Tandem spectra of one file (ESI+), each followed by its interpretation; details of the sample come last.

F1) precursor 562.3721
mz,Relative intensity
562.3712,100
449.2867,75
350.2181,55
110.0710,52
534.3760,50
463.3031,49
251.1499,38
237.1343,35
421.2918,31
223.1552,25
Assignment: C28H48N7O5+; most likely C28H47N7O5 as [M+H]+. No structure assigned. Likely class: Carboxylic acids and derivatives. Estimated probability 0.78. Eluted at 3.8 min.
Assigned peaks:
110.0710 C5H8N3+
223.1552 C11H19N4O+
237.1343 C11H17N4O2+
251.1499 C12H19N4O2+
350.2181 C17H28N5O3+
449.2867 C22H37N6O4+
534.3760 C27H48N7O4+ (CO lost)
562.3712 precursor

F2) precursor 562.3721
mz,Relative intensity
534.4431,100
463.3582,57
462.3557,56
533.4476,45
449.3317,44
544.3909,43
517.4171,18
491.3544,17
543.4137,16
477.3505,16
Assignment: Best ion formula, uncertain: C28H48N7O5+. This scan alone may not settle the call. Some main peaks are unassigned, so the spectrum may be mixed. Eluted at 3.8 min.

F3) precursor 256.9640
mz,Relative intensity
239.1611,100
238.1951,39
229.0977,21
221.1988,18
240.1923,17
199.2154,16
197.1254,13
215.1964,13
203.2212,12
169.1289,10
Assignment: Likely inorganic or metal-containing ion. This scan alone may not settle the call. Estimated probability 0.78. Eluted at 3.8 min.

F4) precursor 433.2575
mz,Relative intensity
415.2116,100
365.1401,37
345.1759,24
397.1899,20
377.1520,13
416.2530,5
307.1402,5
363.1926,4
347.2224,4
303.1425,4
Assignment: Ion formula C25H37O6+; adduct and structure open. This scan alone may not settle the call. Some main peaks are unassigned, so the spectrum may be mixed. Eluted at 3.9 min.

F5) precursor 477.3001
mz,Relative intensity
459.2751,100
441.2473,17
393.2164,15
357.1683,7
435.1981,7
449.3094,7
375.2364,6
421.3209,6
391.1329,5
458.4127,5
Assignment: Best ion formula, uncertain: C31H41O4+. Possibly formed in the source. Some main peaks are unassigned, so the spectrum may be mixed. Eluted at 3.9 min.

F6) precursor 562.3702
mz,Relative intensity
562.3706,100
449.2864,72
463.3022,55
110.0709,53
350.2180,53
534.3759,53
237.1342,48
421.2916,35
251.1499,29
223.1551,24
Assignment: C28H48N7O5+; most likely C28H47N7O5 as [M+H]+. No structure assigned. Estimated probability 0.80. Eluted at 3.9 min.
Assigned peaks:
110.0709 C5H8N3+
223.1551 C11H19N4O+
237.1342 C11H17N4O2+
251.1499 C12H19N4O2+
350.2180 C17H28N5O3+
421.2916 C21H37N6O3+
449.2864 C22H37N6O4+
463.3022 C23H39N6O4+ (C5H9NO lost)
534.3759 C27H48N7O4+ (CO lost)
562.3706 precursor

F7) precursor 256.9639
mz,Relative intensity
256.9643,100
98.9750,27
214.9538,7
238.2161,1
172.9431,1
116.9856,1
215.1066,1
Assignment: Likely inorganic or metal-containing ion. Estimated probability 0.80. Eluted at 4.0 min.

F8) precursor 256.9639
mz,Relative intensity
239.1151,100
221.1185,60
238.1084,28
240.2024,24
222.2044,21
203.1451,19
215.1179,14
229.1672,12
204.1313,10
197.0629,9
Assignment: Likely inorganic or metal-containing ion. This scan alone may not settle the call. Estimated probability 0.78. Eluted at 4.0 min.

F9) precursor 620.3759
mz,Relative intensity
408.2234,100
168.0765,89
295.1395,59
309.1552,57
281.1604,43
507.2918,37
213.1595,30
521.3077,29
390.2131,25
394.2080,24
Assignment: No confident formula. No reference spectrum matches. Eluted at 4.0 min.

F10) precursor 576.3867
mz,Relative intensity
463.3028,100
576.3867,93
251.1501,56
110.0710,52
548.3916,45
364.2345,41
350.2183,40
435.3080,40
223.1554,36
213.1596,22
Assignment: C29H50N7O5+; most likely C29H49N7O5 as [M+H]+. No structure assigned. Likely class: Carboxylic acids and derivatives. Estimated probability 0.87. Eluted at 4.1 min.
Assigned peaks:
110.0710 C5H8N3+
213.1596 C11H21N2O2+
223.1554 C11H19N4O+
251.1501 C12H19N4O2+
350.2183 C17H28N5O3+
548.3916 C28H50N7O4+ (CO lost)
576.3867 precursor

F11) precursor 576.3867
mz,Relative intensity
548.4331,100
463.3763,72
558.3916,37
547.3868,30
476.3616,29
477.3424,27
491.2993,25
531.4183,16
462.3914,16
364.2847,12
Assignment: Best ion formula, uncertain: C29H50N7O5+. This scan alone may not settle the call. Eluted at 4.1 min.

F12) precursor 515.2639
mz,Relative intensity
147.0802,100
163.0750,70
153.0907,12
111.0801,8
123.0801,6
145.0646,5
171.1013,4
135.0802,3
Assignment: Fragments with one fitting formula: 153.0907 C9H13O2+, 123.0801 C8H11O+, 111.0801 C7H11O+. Tentative formulas, best first: C29H39O8+ 0.21; C30H35N4O4+ 0.15. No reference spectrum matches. Eluted at 4.1 min.

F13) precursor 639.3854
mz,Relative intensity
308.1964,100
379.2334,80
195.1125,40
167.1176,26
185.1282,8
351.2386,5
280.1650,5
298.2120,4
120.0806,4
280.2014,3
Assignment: Best ion formula, uncertain: C34H51N6O6+. Likely class: Carboxylic acids and derivatives. Estimated probability 0.82. Eluted at 4.1 min.
Assigned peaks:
167.1176 C9H15N2O+
185.1282 C9H17N2O2+
195.1125 C10H15N2O2+
280.1650 C14H22N3O3+
308.1964 C16H26N3O3+
351.2386 C18H31N4O3+
379.2334 C19H31N4O4+

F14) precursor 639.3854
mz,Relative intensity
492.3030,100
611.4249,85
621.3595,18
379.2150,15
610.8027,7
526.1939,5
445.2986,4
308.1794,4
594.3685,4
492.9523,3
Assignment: Best ion formula, uncertain: C34H51N6O6+. This scan alone may not settle the call. Eluted at 4.1 min.

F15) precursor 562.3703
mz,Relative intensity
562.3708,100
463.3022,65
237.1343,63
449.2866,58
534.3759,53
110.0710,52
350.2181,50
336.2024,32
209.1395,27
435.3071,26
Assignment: C28H48N7O5+; most likely C28H47N7O5 as [M+H]+. No structure assigned. Estimated probability 0.80. Eluted at 4.1 min.
Assigned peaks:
110.0710 C5H8N3+
209.1395 C10H17N4O+
237.1343 C11H17N4O2+
336.2024 C16H26N5O3+
350.2181 C17H28N5O3+
435.3071 C22H39N6O3+
449.2866 C22H37N6O4+
463.3022 C23H39N6O4+ (C5H9NO lost)
534.3759 C27H48N7O4+ (CO lost)
562.3708 precursor

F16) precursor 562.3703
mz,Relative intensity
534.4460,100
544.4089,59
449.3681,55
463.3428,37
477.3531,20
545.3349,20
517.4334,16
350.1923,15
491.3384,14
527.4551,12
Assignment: Best ion formula, uncertain: C28H48N7O5+. This scan alone may not settle the call. Some main peaks are unassigned, so the spectrum may be mixed. Eluted at 4.1 min.

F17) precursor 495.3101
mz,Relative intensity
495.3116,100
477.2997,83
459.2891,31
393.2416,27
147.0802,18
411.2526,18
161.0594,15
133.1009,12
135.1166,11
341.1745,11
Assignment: Mass differences fit H2O to 477.2997, 2 H2O to 459.2891. Tentative formulas, best first: C31H43O5+ 0.89. If C31H43O5+: fragments: 477.2997 C31H41O4+, 459.2891 C31H39O3+, 411.2526 C26H35O4+, 393.2416 C26H33O3+, 341.1745 C21H25O4+, 161.0594 C10H9O2+, 147.0802 C10H11O+, 135.1166 C10H15+, 133.1009 C10H13+. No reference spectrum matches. Eluted at 4.1 min.

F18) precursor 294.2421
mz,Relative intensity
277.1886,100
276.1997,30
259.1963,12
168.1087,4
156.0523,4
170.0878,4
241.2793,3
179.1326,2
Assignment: Ion formula C18H32NO2+; adduct and structure open. This scan alone may not settle the call. Some main peaks are unassigned, so the spectrum may be mixed. Eluted at 4.1 min.

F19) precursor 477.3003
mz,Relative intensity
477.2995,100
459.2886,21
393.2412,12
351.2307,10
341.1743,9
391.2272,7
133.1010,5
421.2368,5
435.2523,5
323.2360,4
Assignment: Mass differences fit H2O to 459.2886, C3H6 to 435.2523, C4H8 to 421.2368. Tentative formulas, best first: C31H41O4+ 0.69. If C31H41O4+: fragment formulas: 459.2886 C31H39O3+, 435.2523 C28H35O4+, 421.2368 C27H33O4+, 393.2412 C26H33O3+, 351.2307 C24H31O2+, 341.1743 C21H25O4+, 323.2360 C23H31O+, 133.1010 C10H13+. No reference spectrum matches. Eluted at 4.1 min.

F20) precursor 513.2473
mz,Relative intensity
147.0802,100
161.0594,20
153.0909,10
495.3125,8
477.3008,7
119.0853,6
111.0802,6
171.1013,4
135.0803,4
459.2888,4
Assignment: Tentative formulas, best first: C29H37O8+ 0.61. If C29H37O8+: peaks explained: 171.1013 C9H15O3+, 161.0594 C10H9O2+, 153.0909 C9H13O2+, 147.0802 C10H11O+, 119.0853 C9H11+, 111.0802 C7H11O+. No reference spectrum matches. Eluted at 4.1 min.

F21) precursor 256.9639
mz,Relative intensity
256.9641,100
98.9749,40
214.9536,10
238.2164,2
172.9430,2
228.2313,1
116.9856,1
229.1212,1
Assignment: Likely inorganic or metal-containing ion. Estimated probability 0.80. Eluted at 4.1 min.

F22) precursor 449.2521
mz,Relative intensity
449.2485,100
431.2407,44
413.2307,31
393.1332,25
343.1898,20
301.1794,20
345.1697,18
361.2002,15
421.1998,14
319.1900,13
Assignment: Mass differences fit H2O to 431.2407, 2 H2O to 413.2307. No confident formula. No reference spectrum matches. Eluted at 4.2 min.

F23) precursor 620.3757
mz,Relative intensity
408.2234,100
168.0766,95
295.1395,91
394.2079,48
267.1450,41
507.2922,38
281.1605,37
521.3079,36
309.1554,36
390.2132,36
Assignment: No confident formula. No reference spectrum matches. Eluted at 4.2 min.

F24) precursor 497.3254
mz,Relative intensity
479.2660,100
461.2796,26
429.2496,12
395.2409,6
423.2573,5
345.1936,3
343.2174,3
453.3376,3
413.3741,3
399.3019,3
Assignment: Best ion formula, uncertain: C31H45O5+. This scan alone may not settle the call. Some main peaks are unassigned, so the spectrum may be mixed. Eluted at 4.2 min.

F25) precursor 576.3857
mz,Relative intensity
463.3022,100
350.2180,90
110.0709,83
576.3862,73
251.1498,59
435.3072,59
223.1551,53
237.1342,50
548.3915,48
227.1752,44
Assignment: C29H50N7O5+; most likely C29H49N7O5 as [M+H]+. No structure assigned. Likely class: Carboxylic acids and derivatives. Estimated probability 0.88. Eluted at 4.2 min.
Assigned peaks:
110.0709 C5H8N3+
223.1551 C11H19N4O+
227.1752 C12H23N2O2+
237.1342 C11H17N4O2+
251.1498 C12H19N4O2+
350.2180 C17H28N5O3+
435.3072 C22H39N6O3+
463.3022 C23H39N6O4+
548.3915 C28H50N7O4+ (CO lost)
576.3862 precursor

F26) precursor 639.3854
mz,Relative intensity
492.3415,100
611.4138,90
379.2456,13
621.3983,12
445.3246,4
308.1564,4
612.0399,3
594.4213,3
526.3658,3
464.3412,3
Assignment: Best ion formula, uncertain: C34H51N6O6+. This scan alone may not settle the call. Estimated probability 0.81. Eluted at 4.2 min.
Assigned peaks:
492.3415 C27H46N3O5+

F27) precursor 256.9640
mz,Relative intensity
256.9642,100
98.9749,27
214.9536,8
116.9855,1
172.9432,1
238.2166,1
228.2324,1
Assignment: Likely inorganic or metal-containing ion. Estimated probability 0.80. Eluted at 4.3 min.

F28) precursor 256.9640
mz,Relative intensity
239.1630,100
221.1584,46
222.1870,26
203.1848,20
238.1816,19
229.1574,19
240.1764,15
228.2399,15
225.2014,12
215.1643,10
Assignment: Likely inorganic or metal-containing ion. This scan alone may not settle the call. Estimated probability 0.78. Eluted at 4.3 min.

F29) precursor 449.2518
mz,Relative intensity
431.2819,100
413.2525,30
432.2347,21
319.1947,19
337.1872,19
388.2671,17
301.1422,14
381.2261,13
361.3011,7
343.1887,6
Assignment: Ion formula C25H37O7+; adduct and structure open. This scan alone may not settle the call. Some main peaks are unassigned, so the spectrum may be mixed. Eluted at 4.3 min.

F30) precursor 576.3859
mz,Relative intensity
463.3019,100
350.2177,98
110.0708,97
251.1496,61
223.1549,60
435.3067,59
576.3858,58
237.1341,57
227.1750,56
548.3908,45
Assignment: C29H50N7O5+; most likely C29H49N7O5 as [M+H]+. No structure assigned. Likely class: Carboxylic acids and derivatives. Estimated probability 0.88. Eluted at 4.4 min.
Assigned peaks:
110.0708 C5H8N3+
223.1549 C11H19N4O+
227.1750 C12H23N2O2+
237.1341 C11H17N4O2+
251.1496 C12H19N4O2+
350.2177 C17H28N5O3+
435.3067 C22H39N6O3+
463.3019 C23H39N6O4+
548.3908 C28H50N7O4+ (CO lost)
576.3858 precursor

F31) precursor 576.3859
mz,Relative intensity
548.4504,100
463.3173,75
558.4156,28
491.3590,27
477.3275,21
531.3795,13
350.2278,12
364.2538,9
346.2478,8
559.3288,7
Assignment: Best ion formula, uncertain: C29H50N7O5+. This scan alone may not settle the call. Eluted at 4.4 min.

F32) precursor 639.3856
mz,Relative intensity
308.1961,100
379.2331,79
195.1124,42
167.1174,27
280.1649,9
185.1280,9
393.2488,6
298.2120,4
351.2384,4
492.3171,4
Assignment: Best ion formula, uncertain: C34H51N6O6+. Likely class: Carboxylic acids and derivatives. Estimated probability 0.82. Eluted at 4.4 min.
Assigned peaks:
167.1174 C9H15N2O+
185.1280 C9H17N2O2+
195.1124 C10H15N2O2+
280.1649 C14H22N3O3+
298.2120 C15H28N3O3+
308.1961 C16H26N3O3+
351.2384 C18H31N4O3+
379.2331 C19H31N4O4+
393.2488 C20H33N4O4+

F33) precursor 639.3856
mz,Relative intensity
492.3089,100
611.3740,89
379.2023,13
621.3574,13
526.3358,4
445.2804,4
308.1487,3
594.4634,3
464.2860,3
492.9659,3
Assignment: Best ion formula, uncertain: C34H51N6O6+. This scan alone may not settle the call. Eluted at 4.4 min.

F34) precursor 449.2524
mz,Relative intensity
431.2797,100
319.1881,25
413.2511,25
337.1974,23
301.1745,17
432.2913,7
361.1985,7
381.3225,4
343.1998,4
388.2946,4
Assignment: Best ion formula, uncertain: C25H37O7+. Some main peaks are unassigned, so the spectrum may be mixed. Eluted at 4.5 min.

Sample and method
Source given for the study: soil microbial community
Mass spectrometer: LTQ Orbitrap Velos Pro
Study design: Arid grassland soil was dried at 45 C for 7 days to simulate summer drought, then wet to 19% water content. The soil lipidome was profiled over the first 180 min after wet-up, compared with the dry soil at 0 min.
Sample: material: arid grassland soil; method: LC-MS/MS positive mode, reversed-phase lipidomics; time: 20 min after wet-up; treatment: rewetting with water to 19% gravimetric water
Data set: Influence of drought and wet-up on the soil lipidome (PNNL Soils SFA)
